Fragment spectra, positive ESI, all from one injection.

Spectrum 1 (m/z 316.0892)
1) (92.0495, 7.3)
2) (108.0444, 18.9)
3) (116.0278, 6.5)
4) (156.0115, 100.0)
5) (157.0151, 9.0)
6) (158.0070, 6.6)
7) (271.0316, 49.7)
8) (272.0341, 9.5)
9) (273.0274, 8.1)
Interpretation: Precursor loses C2H7N to 271.0316. By mass alone: 92.0495 C6H6N+. No confident formula. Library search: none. Retention time: 129 s.

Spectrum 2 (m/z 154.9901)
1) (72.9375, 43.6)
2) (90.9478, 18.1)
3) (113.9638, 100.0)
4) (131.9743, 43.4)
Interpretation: Likely inorganic or metal-containing ion. Estimated probability 0.80. Retention time: 134 s.

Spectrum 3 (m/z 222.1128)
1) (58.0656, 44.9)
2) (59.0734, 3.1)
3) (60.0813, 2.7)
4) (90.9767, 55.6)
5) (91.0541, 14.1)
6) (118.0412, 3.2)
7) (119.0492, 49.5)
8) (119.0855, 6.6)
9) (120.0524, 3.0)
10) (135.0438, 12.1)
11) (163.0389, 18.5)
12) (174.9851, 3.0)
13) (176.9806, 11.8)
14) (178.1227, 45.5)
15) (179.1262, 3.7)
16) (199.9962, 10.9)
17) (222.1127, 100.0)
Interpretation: Composition C12H16NO3+; not identified further. Estimated probability 1.00. Retention time: 134 s.
Peak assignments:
m/z 222.1127 C12H16NO3+ precursor
m/z 178.1227 C11H16NO+ (loss of CO2)
m/z 163.0389 C9H7O3+ (loss of C3H9N)
m/z 135.0438 C8H7O2+ (loss of C4H9NO)
m/z 119.0855 C9H11+
m/z 119.0492 C8H7O+
m/z 91.0541 C7H7+
m/z 60.0813 C3H10N+
m/z 58.0656 C3H8N+
Possible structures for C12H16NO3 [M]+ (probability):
C[N+](C)(C)CC(=O)c1ccc(C(=O)O)cc1 (in silico) (0.09)
C[N+](C)(C)C(C(=O)O)C(=O)c1ccccc1 (in silico) (0.07)
not listed (0.84)

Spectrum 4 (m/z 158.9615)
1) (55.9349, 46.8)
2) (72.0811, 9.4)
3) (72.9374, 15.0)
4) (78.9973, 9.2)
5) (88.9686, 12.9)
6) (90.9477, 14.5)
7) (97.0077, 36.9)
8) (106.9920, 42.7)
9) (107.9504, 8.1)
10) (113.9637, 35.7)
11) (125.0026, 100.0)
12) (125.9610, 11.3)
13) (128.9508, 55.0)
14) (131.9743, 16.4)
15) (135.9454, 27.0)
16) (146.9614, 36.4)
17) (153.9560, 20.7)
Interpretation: Likely inorganic or metal-containing ion. Estimated probability 0.80. Retention time: 133 s.

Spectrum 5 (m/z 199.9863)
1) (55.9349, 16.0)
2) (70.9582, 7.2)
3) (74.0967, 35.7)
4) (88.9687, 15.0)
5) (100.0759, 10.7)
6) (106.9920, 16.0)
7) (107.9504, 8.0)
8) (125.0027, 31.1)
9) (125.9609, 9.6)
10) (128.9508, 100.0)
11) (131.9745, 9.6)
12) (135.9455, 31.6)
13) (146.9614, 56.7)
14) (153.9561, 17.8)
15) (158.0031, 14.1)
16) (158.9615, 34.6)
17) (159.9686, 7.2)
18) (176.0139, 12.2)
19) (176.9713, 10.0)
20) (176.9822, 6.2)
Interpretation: Likely inorganic or metal-containing ion. Estimated probability 0.80. Retention time: 121 s.

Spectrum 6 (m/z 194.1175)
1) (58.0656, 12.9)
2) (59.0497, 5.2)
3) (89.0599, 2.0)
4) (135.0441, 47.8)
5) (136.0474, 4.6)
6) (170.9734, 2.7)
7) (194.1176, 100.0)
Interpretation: C11H16NO2+; most likely C11H16NO2 as [M]+. No structure assigned. Estimated probability 0.86. Retention time: 122 s.
Peak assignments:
m/z 194.1176 C11H16NO2+ precursor
m/z 135.0441 C8H7O2+ (loss of C3H9N)
m/z 59.0497 C3H7O+
m/z 58.0656 C3H8N+
Possible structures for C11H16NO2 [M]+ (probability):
(4-carboxyphenyl)methyl-trimethylazanium, C[N+](C)(C)Cc1ccc(C(=O)O)cc1 (0.56)
(3-carboxyphenyl)methyl-trimethylazanium, C[N+](C)(C)Cc1cccc(C(=O)O)c1 (0.06)
not listed (0.38)

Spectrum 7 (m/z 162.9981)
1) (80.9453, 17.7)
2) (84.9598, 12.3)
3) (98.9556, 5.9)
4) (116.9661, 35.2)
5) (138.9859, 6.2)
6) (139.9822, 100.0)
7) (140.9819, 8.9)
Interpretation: Likely inorganic or metal-containing ion. Estimated probability 0.80. Retention time: 142 s.

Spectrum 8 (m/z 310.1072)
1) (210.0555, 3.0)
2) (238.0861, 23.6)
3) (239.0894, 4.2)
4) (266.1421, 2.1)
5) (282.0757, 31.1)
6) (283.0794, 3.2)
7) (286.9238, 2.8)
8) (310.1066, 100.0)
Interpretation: Ion formula probably C18H16NO4+. Estimated probability 0.58. Retention time: 131 s.
Peak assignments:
m/z 310.1066 C18H16NO4+ precursor
m/z 282.0757 C16H12NO4+ (loss of C2H4)
m/z 238.0861 C15H12NO2+ (loss of C3H4O2)
m/z 210.0555 C13H8NO2+

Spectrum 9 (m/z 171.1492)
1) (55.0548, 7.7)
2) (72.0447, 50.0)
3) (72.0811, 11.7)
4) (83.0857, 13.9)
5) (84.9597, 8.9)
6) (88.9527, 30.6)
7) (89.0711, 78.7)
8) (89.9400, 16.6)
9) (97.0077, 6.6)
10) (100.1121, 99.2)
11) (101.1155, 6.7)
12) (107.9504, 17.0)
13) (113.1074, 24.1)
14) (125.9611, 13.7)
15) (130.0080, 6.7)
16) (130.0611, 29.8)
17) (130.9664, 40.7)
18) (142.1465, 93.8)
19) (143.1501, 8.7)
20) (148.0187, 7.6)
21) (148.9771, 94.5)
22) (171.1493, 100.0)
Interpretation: C9H19N2O+; most likely C9H18N2O as [M+H]+. No structure assigned. Estimated probability 0.89. Retention time: 142 s.
Peak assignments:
m/z 171.1493 C9H19N2O+ precursor
m/z 113.1074 C6H13N2+ (loss of C3H6O)
m/z 100.1121 C6H14N+ (loss of C3H5NO)
m/z 89.0711 C3H9N2O+ (loss of C6H10)
m/z 83.0857 C6H11+ (loss of C3H8N2O)
m/z 72.0811 C4H10N+ (loss of C5H9NO)
m/z 72.0447 C3H6NO+ (loss of C6H13N)
m/z 55.0548 C4H7+
Possible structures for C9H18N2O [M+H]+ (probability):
3-Cyclohexyl-1,1-dimethylurea, CN(C)C(=O)NC1CCCCC1 (0.32)
1-Cyclohexyl-3-ethylurea, CCNC(=O)NC1CCCCC1 (0.04)
not listed (0.64)

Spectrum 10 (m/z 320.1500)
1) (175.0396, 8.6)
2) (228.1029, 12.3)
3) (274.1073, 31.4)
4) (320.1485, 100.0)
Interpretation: C17H22NO5+; most likely C17H21NO5 as [M+H]+. No structure assigned. A better scan would help confirm this. Estimated probability 0.85. Retention time: 131 s.
Peak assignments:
m/z 320.1485 C17H22NO5+ precursor
m/z 274.1073 C15H16NO4+ (loss of C2H6O)
m/z 228.1029 C14H14NO2+ (loss of C3H8O3)
m/z 175.0396 C10H7O3+

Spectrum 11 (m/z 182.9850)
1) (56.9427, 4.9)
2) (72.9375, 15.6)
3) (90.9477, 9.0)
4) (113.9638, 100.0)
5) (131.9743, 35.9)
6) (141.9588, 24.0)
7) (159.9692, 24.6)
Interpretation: Likely inorganic or metal-containing ion. Estimated probability 0.80. Retention time: 141 s.

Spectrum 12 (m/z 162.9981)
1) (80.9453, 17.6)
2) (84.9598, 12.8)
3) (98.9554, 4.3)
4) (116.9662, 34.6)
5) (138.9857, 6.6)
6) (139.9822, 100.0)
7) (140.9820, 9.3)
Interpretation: Likely inorganic or metal-containing ion. Estimated probability 0.80. Retention time: 132 s.

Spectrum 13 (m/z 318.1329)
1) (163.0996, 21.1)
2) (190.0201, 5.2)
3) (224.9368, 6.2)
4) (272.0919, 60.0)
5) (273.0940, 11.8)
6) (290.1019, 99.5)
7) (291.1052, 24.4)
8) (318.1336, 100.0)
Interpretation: C17H20NO5+; most likely C17H19NO5 as [M+H]+. No structure assigned. Estimated probability 0.87. Retention time: 132 s.
Peak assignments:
m/z 318.1336 C17H20NO5+ precursor
m/z 290.1019 C15H16NO5+ (loss of C2H4)
m/z 272.0919 C15H14NO4+ (loss of C2H6O)
m/z 163.0996 C10H13NO+•

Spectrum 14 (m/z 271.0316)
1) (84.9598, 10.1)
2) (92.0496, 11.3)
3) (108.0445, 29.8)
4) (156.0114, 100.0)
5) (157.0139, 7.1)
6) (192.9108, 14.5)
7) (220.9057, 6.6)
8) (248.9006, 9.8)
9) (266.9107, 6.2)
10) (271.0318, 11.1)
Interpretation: Likely sulfamethizole, Cc1nnc(NS(=O)(=O)c2ccc(N)cc2)s1 (C9H10N4O2S2, [M+H]+). Estimated probability 0.78. Retention time: 140 s.
Peak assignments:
m/z 271.0318 C9H11N4O2S2+ precursor
m/z 156.0114 C6H6NO2S+ from *S(=O)(=O)c1ccc(N)cc1
m/z 108.0445 C6H6NO+
m/z 92.0496 C6H6N+ from *c1ccc(N)cc1
Possible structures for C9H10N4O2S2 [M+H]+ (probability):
sulfamethizole, Cc1nnc(NS(=O)(=O)c2ccc(N)cc2)s1 (0.78)
Cc1nsc(NS(=O)(=O)c2ccc(N)cc2)n1 (0.07)
not listed (0.15)

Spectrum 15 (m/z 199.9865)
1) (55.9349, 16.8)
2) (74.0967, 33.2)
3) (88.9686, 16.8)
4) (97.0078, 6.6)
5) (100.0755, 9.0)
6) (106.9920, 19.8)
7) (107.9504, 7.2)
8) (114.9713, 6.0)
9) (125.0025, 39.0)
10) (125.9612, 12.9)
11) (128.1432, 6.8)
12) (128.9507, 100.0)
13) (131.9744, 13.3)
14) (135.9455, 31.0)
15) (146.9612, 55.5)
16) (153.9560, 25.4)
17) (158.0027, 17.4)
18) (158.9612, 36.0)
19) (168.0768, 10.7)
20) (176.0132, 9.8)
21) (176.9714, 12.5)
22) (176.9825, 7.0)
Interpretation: Likely inorganic or metal-containing ion. Estimated probability 0.80. Retention time: 133 s.

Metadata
MS platform: Q Exactive
Preparation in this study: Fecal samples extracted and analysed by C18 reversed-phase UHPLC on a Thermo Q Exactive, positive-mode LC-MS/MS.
Material: standard mix
Run type: standard
Study: ONR MouseStudy
Accession: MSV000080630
